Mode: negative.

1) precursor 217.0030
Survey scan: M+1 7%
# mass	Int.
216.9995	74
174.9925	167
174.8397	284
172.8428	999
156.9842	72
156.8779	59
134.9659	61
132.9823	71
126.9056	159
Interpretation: Likely inorganic or metal-containing ion. tR 0.7 min.

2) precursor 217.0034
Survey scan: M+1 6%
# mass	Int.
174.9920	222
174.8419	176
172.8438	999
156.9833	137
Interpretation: Likely inorganic or metal-containing ion. tR 0.7 min.

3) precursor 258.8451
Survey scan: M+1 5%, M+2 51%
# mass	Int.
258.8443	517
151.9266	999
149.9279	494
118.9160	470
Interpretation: Likely inorganic or metal-containing ion. This scan alone may not settle the call. tR 0.8 min.

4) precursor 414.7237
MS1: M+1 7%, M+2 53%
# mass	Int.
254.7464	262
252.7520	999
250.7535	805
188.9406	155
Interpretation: Likely inorganic or metal-containing ion. tR 5.2 min.

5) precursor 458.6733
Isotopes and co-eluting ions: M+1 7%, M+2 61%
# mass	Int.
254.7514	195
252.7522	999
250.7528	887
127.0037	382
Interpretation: Likely inorganic or metal-containing ion. tR 5.3 min.

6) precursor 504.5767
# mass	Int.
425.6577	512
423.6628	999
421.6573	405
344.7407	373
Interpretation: Likely inorganic or metal-containing ion. tR 5.3 min.

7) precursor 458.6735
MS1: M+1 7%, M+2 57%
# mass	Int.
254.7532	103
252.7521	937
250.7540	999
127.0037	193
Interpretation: Likely inorganic or metal-containing ion. tR 5.3 min.

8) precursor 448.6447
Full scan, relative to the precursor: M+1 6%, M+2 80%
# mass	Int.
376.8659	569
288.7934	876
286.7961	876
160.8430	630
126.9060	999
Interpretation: Likely inorganic or metal-containing ion. This scan alone may not settle the call. tR 5.3 min.

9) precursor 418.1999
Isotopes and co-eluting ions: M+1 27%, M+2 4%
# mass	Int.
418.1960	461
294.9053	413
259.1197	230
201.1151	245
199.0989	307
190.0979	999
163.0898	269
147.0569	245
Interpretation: Likely formula C22H25N7O2 ([M-H]-, ion C22H24N7O2-). This scan alone may not settle the call. tR 5.3 min.
Possible structures for C22H25N7O2 [M-H]- (probability): 0.13 Cc1n[nH]c(C)c1Cc1c(C(=O)N2CCC(c3ccnc4ccnn34)CC2)noc1C; 0.06 Cn1cc(-c2[nH]c3cc(NC(=O)C(N)C4CCCCC4)cc4c3c2C=NNC4=O)cn1; 0.81 not listed
Fragment ions: 147.0569 = C8H7N2O-; 190.0979 = C10H12N3O-; 199.0989 = C11H11N4-; 201.1151 = C11H13N4-; 259.1197 = C13H15N4O2-; 418.1960 = C22H24N7O2- (precursor)

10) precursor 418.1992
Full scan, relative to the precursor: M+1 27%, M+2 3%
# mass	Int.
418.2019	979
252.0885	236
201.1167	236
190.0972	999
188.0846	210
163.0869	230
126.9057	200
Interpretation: Likely formula C22H25N7O2 ([M-H]-, ion C22H24N7O2-). This scan alone may not settle the call. tR 5.4 min.
Possible structures for C22H25N7O2 [M-H]- (probability): 0.28 Cn1cc(-c2[nH]c3cc(NC(=O)C(N)C4CCCCC4)cc4c3c2C=NNC4=O)cn1; 0.72 not listed
Fragment ions: 163.0869 = C9H11N2O-; 188.0846 = C12H12O2-•; 190.0972 = C8H10N6-•; 201.1167 = C13H15NO-•; 252.0885 = C13H10N5O-; 418.2019 = C22H24N7O2- (precursor)

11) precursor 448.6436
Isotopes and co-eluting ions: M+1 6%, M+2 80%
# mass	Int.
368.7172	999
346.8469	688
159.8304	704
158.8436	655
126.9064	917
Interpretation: Likely inorganic or metal-containing ion. This scan alone may not settle the call. tR 5.4 min.

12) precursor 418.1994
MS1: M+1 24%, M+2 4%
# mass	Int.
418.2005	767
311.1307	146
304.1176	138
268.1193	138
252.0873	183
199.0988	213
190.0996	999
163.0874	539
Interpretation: Best ion formula, uncertain: C22H24N7O2-. This scan alone may not settle the call. tR 5.4 min.
Possible structures for C22H25N7O2 [M-H]- (probability): 0.24 Cn1cc(-c2[nH]c3cc(NC(=O)C(N)C4CCCCC4)cc4c3c2C=NNC4=O)cn1; 0.03 Cc1n[nH]c(C)c1Cc1c(C(=O)N2CCC(c3ccnc4ccnn34)CC2)noc1C; 0.73 not listed
Fragment ions: 163.0874 = C9H11N2O-; 199.0988 = C11H11N4-; 311.1307 = C20H15N4-; 418.2005 = C22H24N7O2- (precursor)

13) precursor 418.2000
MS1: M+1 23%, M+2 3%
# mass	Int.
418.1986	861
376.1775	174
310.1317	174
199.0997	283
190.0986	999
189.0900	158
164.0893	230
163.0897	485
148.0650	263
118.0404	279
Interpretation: Best ion formula, uncertain: C22H24N7O2-. This scan alone may not settle the call. tR 5.4 min.
Possible structures for C22H25N7O2 [M-H]- (probability): 0.24 Cn1cc(-c2[nH]c3cc(NC(=O)C(N)C4CCCCC4)cc4c3c2C=NNC4=O)cn1; 0.03 Cc1n[nH]c(C)c1Cc1c(C(=O)N2CCC(c3ccnc4ccnn34)CC2)noc1C; 0.73 not listed
Fragment ions: 118.0404 = C6H4N3-; 148.0650 = C8H8N2O-•; 189.0900 = C8H9N6-; 190.0986 = C10H12N3O-; 199.0997 = C11H11N4-; 310.1317 = C16H16N5O2-; 376.1775 = C21H22N5O2- (CH2N2 lost); 418.1986 = C22H24N7O2- (precursor)

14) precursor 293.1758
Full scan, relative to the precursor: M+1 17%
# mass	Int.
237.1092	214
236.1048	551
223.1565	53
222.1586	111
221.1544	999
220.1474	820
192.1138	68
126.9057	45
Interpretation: [M-H]- of C17H26O4; a weak lead is CC(C)(C)C1=CC(O)(CCC(=O)O)C=C(C(C)(C)C)C1=O or something close to it. tR 5.4 min.
Possible structures for C17H26O4 [M-H]- (probability): 0.44 CC(C)(C)C1=CC(O)(CCC(=O)O)C=C(C(C)(C)C)C1=O; 0.10 2-(3,5-ditert-butyl-4-hydroxyphenoxy)propanoic acid, CC(Oc1cc(C(C)(C)C)c(O)c(C(C)(C)C)c1)C(=O)O; 0.46 not listed
Fragment ions: 220.1474 = C14H20O2-•; 221.1544 = C14H21O2- (C3H4O2 lost); 236.1048 = C13H16O4-•

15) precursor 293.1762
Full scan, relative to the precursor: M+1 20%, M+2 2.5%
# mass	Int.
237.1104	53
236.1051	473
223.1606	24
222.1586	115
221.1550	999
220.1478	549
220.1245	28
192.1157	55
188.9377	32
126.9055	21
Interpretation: [M-H]- of C17H26O4; a weak lead is CC(C)(C)C1=CC(O)(CCC(=O)O)C=C(C(C)(C)C)C1=O or something close to it. tR 5.5 min.
Possible structures for C17H26O4 [M-H]- (probability): 0.44 CC(C)(C)C1=CC(O)(CCC(=O)O)C=C(C(C)(C)C)C1=O; 0.10 2-(3,5-ditert-butyl-4-hydroxyphenoxy)propanoic acid, CC(Oc1cc(C(C)(C)C)c(O)c(C(C)(C)C)c1)C(=O)O; 0.46 not listed
Fragment ions: 220.1478 = C14H20O2-•; 221.1550 = C14H21O2- (C3H4O2 lost); 236.1051 = C13H16O4-•

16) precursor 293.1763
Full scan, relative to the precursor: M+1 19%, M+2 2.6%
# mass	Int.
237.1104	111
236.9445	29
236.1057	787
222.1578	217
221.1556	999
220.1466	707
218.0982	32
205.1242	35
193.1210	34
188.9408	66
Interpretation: [M-H]- of C17H26O4; a weak lead is CC(C)(C)C1=CC(O)(CCC(=O)O)C=C(C(C)(C)C)C1=O or something close to it. tR 5.5 min.
Possible structures for C17H26O4 [M-H]- (probability): 0.43 CC(C)(C)C1=CC(O)(CCC(=O)O)C=C(C(C)(C)C)C1=O; 0.10 2-(3,5-ditert-butyl-4-hydroxyphenoxy)propanoic acid, CC(Oc1cc(C(C)(C)C)c(O)c(C(C)(C)C)c1)C(=O)O; 0.47 not listed
Fragment ions: 220.1466 = C14H20O2-•; 221.1556 = C14H21O2- (C3H4O2 lost); 236.1057 = C13H16O4-•

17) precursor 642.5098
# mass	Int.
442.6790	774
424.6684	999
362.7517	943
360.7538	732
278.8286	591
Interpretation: Likely inorganic or metal-containing ion. tR 5.5 min.

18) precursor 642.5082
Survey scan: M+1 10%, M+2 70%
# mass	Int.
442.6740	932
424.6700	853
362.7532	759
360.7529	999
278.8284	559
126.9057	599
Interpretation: Likely inorganic or metal-containing ion. tR 5.5 min.

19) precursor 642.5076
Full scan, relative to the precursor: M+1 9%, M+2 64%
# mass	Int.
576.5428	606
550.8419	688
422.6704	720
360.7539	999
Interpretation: Likely inorganic or metal-containing ion. This scan alone may not settle the call. tR 5.6 min.

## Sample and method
Source: Asparagopsis taxiformis
Acquired on: Bruker timsTOF
Time: Fall
Sampling year: 2022
Extract: crude extract
Material: gametophyte thalli
Sample metadata: fractiontype: Crude; site: Bat galim
Title: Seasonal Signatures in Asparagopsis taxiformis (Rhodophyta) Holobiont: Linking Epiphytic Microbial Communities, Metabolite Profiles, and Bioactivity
